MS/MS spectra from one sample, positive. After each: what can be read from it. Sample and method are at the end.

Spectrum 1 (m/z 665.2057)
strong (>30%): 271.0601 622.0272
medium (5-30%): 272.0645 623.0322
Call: Tentative composition C31H37O16+. RT 4.4 min.
Annotated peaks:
- 271.0601 = C15H11O5+

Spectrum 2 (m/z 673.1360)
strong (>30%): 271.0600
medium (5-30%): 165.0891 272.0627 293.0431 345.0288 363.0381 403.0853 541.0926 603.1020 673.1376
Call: Tentative composition C29H30NaO17+. RT 4.2 min.
Annotated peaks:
- 673.1376 = C29H30NaO17+ (precursor)
- 403.0853 = C14H20NaO12+
- 363.0381 = C7H16NaO15+
- 293.0431 = C15H10NaO5+
- 271.0600 = C15H11O5+
- 165.0891 = C8H14NaO2+

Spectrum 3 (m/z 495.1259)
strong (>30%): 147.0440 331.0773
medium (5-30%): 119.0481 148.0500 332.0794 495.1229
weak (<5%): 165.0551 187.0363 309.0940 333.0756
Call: Composition C24H24NaO10+; not identified further. RT 4.7 min.

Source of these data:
Source given for the study: food metagenome
Mass spectrometer: maXis
Preparation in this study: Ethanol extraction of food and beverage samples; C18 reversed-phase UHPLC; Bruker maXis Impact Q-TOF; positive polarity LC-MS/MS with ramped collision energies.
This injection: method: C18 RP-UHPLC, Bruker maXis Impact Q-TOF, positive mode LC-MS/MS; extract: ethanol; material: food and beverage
Study: Global Foodomics dataset 3500
Keywords: food
